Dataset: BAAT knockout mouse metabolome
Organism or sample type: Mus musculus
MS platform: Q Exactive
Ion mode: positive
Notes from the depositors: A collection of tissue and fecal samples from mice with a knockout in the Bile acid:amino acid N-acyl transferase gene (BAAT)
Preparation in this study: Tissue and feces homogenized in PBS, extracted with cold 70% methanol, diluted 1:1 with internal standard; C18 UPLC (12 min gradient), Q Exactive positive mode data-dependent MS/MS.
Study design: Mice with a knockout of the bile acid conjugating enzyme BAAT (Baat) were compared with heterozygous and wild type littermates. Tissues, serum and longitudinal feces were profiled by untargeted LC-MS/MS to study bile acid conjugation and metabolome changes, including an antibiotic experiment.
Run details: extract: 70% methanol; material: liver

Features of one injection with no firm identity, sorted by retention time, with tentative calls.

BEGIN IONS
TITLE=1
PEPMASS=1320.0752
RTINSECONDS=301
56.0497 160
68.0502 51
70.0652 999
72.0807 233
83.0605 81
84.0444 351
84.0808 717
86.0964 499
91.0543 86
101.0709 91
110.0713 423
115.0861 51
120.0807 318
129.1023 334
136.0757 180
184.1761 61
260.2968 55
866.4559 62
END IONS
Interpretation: Low-mass fragments fit 136.0757 C8H10NO+, 129.1023 C6H13N2O+, 120.0807 C8H10N+, 115.0861 C5H11N2O+, 110.0713 C5H8N3+, 101.0709 C4H9N2O+, 91.0543 C7H7+, 86.0964 C5H12N+, 84.0808 C5H10N+, 84.0444 C4H6NO+, 83.0605 C4H7N2+, 72.0807 C4H10N+, 70.0652 C4H8N+, 56.0497 C3H6N+.

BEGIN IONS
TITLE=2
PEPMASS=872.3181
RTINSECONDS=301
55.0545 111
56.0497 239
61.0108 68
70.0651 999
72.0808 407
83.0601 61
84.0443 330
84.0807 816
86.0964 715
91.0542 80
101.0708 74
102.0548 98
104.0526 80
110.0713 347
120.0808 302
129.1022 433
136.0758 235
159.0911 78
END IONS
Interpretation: Low-mass fragments fit 159.0911 C10H11N2+, 136.0758 C8H10NO+, 129.1022 C6H13N2O+, 120.0808 C8H10N+, 110.0713 C5H8N3+, 102.0548 C4H8NO2+, 101.0708 C4H9N2O+, 91.0542 C7H7+, 86.0964 C5H12N+, 84.0807 C5H10N+, 84.0443 C4H6NO+, 83.0601 C4H7N2+, 72.0808 C4H10N+, 70.0651 C4H8N+, 56.0497 C3H6N+, 55.0545 C4H7+.

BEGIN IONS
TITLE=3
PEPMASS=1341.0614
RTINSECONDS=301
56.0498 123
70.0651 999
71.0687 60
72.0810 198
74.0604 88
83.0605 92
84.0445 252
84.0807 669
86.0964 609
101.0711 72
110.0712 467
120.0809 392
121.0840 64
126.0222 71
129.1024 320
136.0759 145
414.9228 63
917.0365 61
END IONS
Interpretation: Low-mass fragments fit 136.0759 C8H10NO+, 129.1024 C6H13N2O+, 120.0809 C8H10N+, 110.0712 C5H8N3+, 101.0711 C4H9N2O+, 86.0964 C5H12N+, 84.0807 C5H10N+, 84.0445 C4H6NO+, 83.0605 C4H7N2+, 74.0604 C3H8NO+, 72.0810 C4H10N+, 70.0651 C4H8N+, 56.0498 C3H6N+.

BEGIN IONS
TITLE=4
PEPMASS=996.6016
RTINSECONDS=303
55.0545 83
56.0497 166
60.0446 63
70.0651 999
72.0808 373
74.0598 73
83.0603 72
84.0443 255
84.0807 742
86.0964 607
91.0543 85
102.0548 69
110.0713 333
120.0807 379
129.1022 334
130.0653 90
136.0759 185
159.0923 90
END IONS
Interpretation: Low-mass fragments fit 136.0759 C8H10NO+, 130.0653 C9H8N+, 129.1022 C6H13N2O+, 120.0807 C8H10N+, 110.0713 C5H8N3+, 102.0548 C4H8NO2+, 91.0543 C7H7+, 86.0964 C5H12N+, 84.0807 C5H10N+, 84.0443 C4H6NO+, 83.0603 C4H7N2+, 74.0598 C3H8NO+, 72.0808 C4H10N+, 70.0651 C4H8N+, 60.0446 C2H6NO+, 56.0497 C3H6N+, 55.0545 C4H7+.

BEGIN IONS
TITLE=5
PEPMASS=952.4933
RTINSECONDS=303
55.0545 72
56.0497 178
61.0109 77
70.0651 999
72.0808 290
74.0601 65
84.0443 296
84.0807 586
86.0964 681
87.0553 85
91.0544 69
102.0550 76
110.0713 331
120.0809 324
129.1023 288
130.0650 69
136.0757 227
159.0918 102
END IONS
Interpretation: Low-mass fragments fit 159.0918 C10H11N2+, 136.0757 C8H10NO+, 130.0650 C9H8N+, 129.1023 C6H13N2O+, 120.0809 C8H10N+, 110.0713 C5H8N3+, 102.0550 C4H8NO2+, 91.0544 C7H7+, 87.0553 C3H7N2O+, 86.0964 C5H12N+, 84.0807 C5H10N+, 84.0443 C4H6NO+, 74.0601 C3H8NO+, 72.0808 C4H10N+, 70.0651 C4H8N+, 56.0497 C3H6N+, 55.0545 C4H7+.

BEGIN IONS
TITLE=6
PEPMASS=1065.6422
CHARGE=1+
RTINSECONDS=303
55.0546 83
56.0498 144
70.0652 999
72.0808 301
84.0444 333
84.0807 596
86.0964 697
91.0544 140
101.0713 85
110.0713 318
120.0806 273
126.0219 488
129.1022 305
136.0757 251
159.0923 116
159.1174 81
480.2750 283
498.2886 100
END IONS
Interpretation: Low-mass fragments fit 136.0757 C8H10NO+, 129.1022 C6H13N2O+, 120.0806 C8H10N+, 110.0713 C5H8N3+, 101.0713 C4H9N2O+, 91.0544 C7H7+, 86.0964 C5H12N+, 84.0807 C5H10N+, 84.0444 C4H6NO+, 72.0808 C4H10N+, 70.0652 C4H8N+, 56.0498 C3H6N+, 55.0546 C4H7+.

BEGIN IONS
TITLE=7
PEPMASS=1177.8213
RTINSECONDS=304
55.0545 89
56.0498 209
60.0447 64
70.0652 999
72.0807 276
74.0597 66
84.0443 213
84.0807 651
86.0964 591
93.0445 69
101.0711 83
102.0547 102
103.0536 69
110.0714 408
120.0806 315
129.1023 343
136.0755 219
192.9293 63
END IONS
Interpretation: Low-mass fragments fit 136.0755 C8H10NO+, 129.1023 C6H13N2O+, 120.0806 C8H10N+, 110.0714 C5H8N3+, 103.0536 C8H7+, 102.0547 C4H8NO2+, 101.0711 C4H9N2O+, 93.0445 C5H5N2+, 86.0964 C5H12N+, 84.0807 C5H10N+, 84.0443 C4H6NO+, 74.0597 C3H8NO+, 72.0807 C4H10N+, 70.0652 C4H8N+, 60.0447 C2H6NO+, 56.0498 C3H6N+, 55.0545 C4H7+.

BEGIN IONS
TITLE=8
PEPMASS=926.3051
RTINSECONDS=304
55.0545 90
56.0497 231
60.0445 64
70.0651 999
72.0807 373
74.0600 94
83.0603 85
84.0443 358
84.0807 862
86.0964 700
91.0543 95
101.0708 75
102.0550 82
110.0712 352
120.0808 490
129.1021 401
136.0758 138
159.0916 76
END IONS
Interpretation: Low-mass fragments fit 159.0916 C10H11N2+, 136.0758 C8H10NO+, 129.1021 C6H13N2O+, 120.0808 C8H10N+, 110.0712 C5H8N3+, 102.0550 C4H8NO2+, 101.0708 C4H9N2O+, 91.0543 C7H7+, 86.0964 C5H12N+, 84.0807 C5H10N+, 84.0443 C4H6NO+, 83.0603 C4H7N2+, 74.0600 C3H8NO+, 72.0807 C4H10N+, 70.0651 C4H8N+, 60.0445 C2H6NO+, 56.0497 C3H6N+, 55.0545 C4H7+.

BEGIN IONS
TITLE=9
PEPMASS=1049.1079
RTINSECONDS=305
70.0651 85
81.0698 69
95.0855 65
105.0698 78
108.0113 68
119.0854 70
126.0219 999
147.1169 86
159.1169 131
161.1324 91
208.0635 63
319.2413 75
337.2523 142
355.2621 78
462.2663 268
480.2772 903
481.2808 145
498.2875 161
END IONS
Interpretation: Low-mass fragments fit 161.1324 C12H17+, 159.1169 C12H15+, 147.1169 C11H15+, 119.0854 C9H11+, 105.0698 C8H9+, 95.0855 C7H11+, 81.0698 C6H9+, 70.0651 C4H8N+.

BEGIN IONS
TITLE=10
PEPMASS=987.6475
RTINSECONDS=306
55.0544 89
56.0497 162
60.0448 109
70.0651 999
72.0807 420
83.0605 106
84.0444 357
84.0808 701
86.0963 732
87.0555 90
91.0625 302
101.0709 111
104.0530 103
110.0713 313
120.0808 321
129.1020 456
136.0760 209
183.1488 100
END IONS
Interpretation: Low-mass fragments fit 136.0760 C8H10NO+, 129.1020 C6H13N2O+, 120.0808 C8H10N+, 110.0713 C5H8N3+, 101.0709 C4H9N2O+, 87.0555 C3H7N2O+, 86.0963 C5H12N+, 84.0808 C5H10N+, 84.0444 C4H6NO+, 83.0605 C4H7N2+, 72.0807 C4H10N+, 70.0651 C4H8N+, 60.0448 C2H6NO+, 56.0497 C3H6N+, 55.0544 C4H7+.

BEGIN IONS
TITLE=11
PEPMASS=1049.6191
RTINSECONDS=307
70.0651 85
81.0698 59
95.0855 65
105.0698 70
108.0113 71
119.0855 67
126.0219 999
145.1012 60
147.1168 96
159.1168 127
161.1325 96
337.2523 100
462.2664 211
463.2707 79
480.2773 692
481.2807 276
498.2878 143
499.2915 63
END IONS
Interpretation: Low-mass fragments fit 161.1325 C12H17+, 159.1168 C12H15+, 147.1168 C11H15+, 145.1012 C11H13+, 119.0855 C9H11+, 105.0698 C8H9+, 95.0855 C7H11+, 81.0698 C6H9+, 70.0651 C4H8N+.

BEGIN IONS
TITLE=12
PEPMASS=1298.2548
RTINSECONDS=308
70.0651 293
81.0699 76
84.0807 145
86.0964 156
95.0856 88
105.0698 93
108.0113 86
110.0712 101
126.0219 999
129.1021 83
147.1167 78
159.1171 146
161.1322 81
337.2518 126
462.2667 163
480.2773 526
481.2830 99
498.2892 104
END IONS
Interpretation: Low-mass fragments fit 161.1322 C12H17+, 159.1171 C12H15+, 147.1167 C11H15+, 129.1021 C6H13N2O+, 110.0712 C5H8N3+, 105.0698 C8H9+, 95.0856 C7H11+, 86.0964 C5H12N+, 84.0807 C5H10N+, 81.0699 C6H9+, 70.0651 C4H8N+.

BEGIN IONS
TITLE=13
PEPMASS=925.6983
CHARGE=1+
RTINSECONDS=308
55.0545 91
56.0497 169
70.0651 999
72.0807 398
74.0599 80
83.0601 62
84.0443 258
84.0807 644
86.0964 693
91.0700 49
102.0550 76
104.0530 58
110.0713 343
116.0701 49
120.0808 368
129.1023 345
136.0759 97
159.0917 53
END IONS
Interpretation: Low-mass fragments fit 159.0917 C10H11N2+, 136.0759 C8H10NO+, 129.1023 C6H13N2O+, 120.0808 C8H10N+, 110.0713 C5H8N3+, 102.0550 C4H8NO2+, 86.0964 C5H12N+, 84.0807 C5H10N+, 84.0443 C4H6NO+, 83.0601 C4H7N2+, 74.0599 C3H8NO+, 72.0807 C4H10N+, 70.0651 C4H8N+, 56.0497 C3H6N+, 55.0545 C4H7+.

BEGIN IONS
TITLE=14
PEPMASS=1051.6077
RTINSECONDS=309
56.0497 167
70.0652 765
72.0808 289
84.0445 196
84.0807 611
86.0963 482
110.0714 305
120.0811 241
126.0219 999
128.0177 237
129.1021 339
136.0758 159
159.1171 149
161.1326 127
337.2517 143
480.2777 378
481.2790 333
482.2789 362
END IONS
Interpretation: Low-mass fragments fit 161.1326 C12H17+, 159.1171 C12H15+, 136.0758 C8H10NO+, 129.1021 C6H13N2O+, 120.0811 C8H10N+, 110.0714 C5H8N3+, 86.0963 C5H12N+, 84.0807 C5H10N+, 84.0445 C4H6NO+, 72.0808 C4H10N+, 70.0652 C4H8N+, 56.0497 C3H6N+.

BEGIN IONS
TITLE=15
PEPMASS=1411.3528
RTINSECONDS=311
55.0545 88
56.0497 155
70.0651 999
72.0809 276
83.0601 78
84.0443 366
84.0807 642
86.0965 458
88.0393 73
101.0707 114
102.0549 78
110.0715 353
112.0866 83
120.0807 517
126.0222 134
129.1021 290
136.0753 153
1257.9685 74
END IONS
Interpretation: Low-mass fragments fit 136.0753 C8H10NO+, 129.1021 C6H13N2O+, 120.0807 C8H10N+, 112.0866 C5H10N3+, 110.0715 C5H8N3+, 102.0549 C4H8NO2+, 101.0707 C4H9N2O+, 88.0393 C3H6NO2+, 86.0965 C5H12N+, 84.0807 C5H10N+, 84.0443 C4H6NO+, 83.0601 C4H7N2+, 72.0809 C4H10N+, 70.0651 C4H8N+, 56.0497 C3H6N+, 55.0545 C4H7+.

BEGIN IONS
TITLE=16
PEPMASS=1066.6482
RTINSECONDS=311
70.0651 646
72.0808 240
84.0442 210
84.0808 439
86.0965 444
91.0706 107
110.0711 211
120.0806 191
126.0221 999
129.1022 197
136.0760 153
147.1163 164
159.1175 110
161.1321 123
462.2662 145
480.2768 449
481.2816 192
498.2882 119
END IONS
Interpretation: Low-mass fragments fit 161.1321 C12H17+, 147.1163 C11H15+, 136.0760 C8H10NO+, 129.1022 C6H13N2O+, 120.0806 C8H10N+, 110.0711 C5H8N3+, 86.0965 C5H12N+, 84.0808 C5H10N+, 84.0442 C4H6NO+, 72.0808 C4H10N+, 70.0651 C4H8N+.

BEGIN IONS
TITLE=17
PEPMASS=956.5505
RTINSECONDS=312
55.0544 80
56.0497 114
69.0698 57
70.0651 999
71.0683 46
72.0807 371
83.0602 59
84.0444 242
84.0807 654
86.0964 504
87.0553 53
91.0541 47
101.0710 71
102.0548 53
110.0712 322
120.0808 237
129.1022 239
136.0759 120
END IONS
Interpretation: Low-mass fragments fit 136.0759 C8H10NO+, 129.1022 C6H13N2O+, 120.0808 C8H10N+, 110.0712 C5H8N3+, 102.0548 C4H8NO2+, 101.0710 C4H9N2O+, 87.0553 C3H7N2O+, 86.0964 C5H12N+, 84.0807 C5H10N+, 84.0444 C4H6NO+, 83.0602 C4H7N2+, 72.0807 C4H10N+, 70.0651 C4H8N+, 69.0698 C5H9+, 56.0497 C3H6N+, 55.0544 C4H7+.

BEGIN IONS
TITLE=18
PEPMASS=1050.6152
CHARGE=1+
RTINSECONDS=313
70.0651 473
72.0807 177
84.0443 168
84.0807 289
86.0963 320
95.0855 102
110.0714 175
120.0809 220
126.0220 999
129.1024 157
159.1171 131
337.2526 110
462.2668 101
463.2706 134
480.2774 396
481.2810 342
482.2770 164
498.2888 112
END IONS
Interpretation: Low-mass fragments fit 159.1171 C12H15+, 129.1024 C6H13N2O+, 120.0809 C8H10N+, 110.0714 C5H8N3+, 95.0855 C7H11+, 86.0963 C5H12N+, 84.0807 C5H10N+, 84.0443 C4H6NO+, 72.0807 C4H10N+, 70.0651 C4H8N+.

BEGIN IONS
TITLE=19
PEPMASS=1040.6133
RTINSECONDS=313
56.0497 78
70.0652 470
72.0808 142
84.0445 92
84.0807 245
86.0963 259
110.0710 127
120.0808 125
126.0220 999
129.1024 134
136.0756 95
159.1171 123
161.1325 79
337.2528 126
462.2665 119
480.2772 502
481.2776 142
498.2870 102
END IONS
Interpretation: Low-mass fragments fit 161.1325 C12H17+, 159.1171 C12H15+, 136.0756 C8H10NO+, 129.1024 C6H13N2O+, 120.0808 C8H10N+, 110.0710 C5H8N3+, 86.0963 C5H12N+, 84.0807 C5H10N+, 84.0445 C4H6NO+, 72.0808 C4H10N+, 70.0652 C4H8N+, 56.0497 C3H6N+.

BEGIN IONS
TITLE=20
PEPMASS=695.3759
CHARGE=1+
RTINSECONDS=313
95.0854 89 C7H11+
105.0698 107 C8H9+
107.0854 90 C8H11+
119.0853 83 C9H11+
126.0219 567 C2H8NO3S+
157.1010 84 C12H13+
159.1169 108 C12H15+
171.1167 70 C13H15+
185.1321 84 C14H17+
199.1478 143 C15H19+
208.0636 105 C7H14NO4S+
209.1323 164
227.1426 106 C16H19O+
319.2407 163
337.2517 295
462.2667 999
480.2779 503
498.2881 389 C26H44NO6S+
END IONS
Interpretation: Composition C32H59N2O12S+; not identified further. Likely class: Steroids and steroid derivatives. Estimated probability 0.92.

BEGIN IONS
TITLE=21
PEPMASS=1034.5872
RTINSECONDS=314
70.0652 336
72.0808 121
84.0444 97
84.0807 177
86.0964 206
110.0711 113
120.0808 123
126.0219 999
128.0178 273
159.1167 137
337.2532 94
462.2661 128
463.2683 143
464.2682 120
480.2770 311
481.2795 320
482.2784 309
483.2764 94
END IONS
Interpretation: Low-mass fragments fit 159.1167 C12H15+, 120.0808 C8H10N+, 110.0711 C5H8N3+, 86.0964 C5H12N+, 84.0807 C5H10N+, 84.0444 C4H6NO+, 72.0808 C4H10N+, 70.0652 C4H8N+.

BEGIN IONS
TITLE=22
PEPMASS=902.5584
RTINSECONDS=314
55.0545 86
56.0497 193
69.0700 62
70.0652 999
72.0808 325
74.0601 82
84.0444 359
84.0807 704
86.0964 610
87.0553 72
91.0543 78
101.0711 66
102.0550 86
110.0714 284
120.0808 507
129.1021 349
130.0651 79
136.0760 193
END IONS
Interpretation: Low-mass fragments fit 136.0760 C8H10NO+, 130.0651 C9H8N+, 129.1021 C6H13N2O+, 120.0808 C8H10N+, 110.0714 C5H8N3+, 102.0550 C4H8NO2+, 101.0711 C4H9N2O+, 91.0543 C7H7+, 87.0553 C3H7N2O+, 86.0964 C5H12N+, 84.0807 C5H10N+, 84.0444 C4H6NO+, 74.0601 C3H8NO+, 72.0808 C4H10N+, 70.0652 C4H8N+, 69.0700 C5H9+, 56.0497 C3H6N+, 55.0545 C4H7+.

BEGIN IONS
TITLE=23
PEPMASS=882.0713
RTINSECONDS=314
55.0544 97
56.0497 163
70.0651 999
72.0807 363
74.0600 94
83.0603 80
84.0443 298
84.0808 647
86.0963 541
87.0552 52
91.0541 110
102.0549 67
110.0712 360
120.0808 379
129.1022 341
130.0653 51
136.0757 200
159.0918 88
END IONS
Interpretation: Low-mass fragments fit 159.0918 C10H11N2+, 136.0757 C8H10NO+, 130.0653 C9H8N+, 129.1022 C6H13N2O+, 120.0808 C8H10N+, 110.0712 C5H8N3+, 102.0549 C4H8NO2+, 91.0541 C7H7+, 87.0552 C3H7N2O+, 86.0963 C5H12N+, 84.0808 C5H10N+, 84.0443 C4H6NO+, 83.0603 C4H7N2+, 74.0600 C3H8NO+, 72.0807 C4H10N+, 70.0651 C4H8N+, 56.0497 C3H6N+, 55.0544 C4H7+.

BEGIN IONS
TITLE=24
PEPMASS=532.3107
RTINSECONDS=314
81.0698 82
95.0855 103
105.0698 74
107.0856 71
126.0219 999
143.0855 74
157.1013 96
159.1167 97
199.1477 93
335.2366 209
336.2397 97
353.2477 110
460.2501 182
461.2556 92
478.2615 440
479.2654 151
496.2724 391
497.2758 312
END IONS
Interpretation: C26H47N2O7S+; most likely C26H43NO7S as [M+NH4]+. No structure assigned. The selected precursor is its M+1 isotope peak. Estimated probability 0.77.

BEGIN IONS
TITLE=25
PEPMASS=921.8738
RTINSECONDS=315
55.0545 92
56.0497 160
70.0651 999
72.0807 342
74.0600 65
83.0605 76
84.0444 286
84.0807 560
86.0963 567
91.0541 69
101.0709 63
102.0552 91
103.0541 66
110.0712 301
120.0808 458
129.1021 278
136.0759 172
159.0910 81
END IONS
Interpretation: Low-mass fragments fit 159.0910 C10H11N2+, 136.0759 C8H10NO+, 129.1021 C6H13N2O+, 120.0808 C8H10N+, 110.0712 C5H8N3+, 103.0541 C8H7+, 102.0552 C4H8NO2+, 101.0709 C4H9N2O+, 91.0541 C7H7+, 86.0963 C5H12N+, 84.0807 C5H10N+, 84.0444 C4H6NO+, 83.0605 C4H7N2+, 74.0600 C3H8NO+, 72.0807 C4H10N+, 70.0651 C4H8N+, 56.0497 C3H6N+, 55.0545 C4H7+.
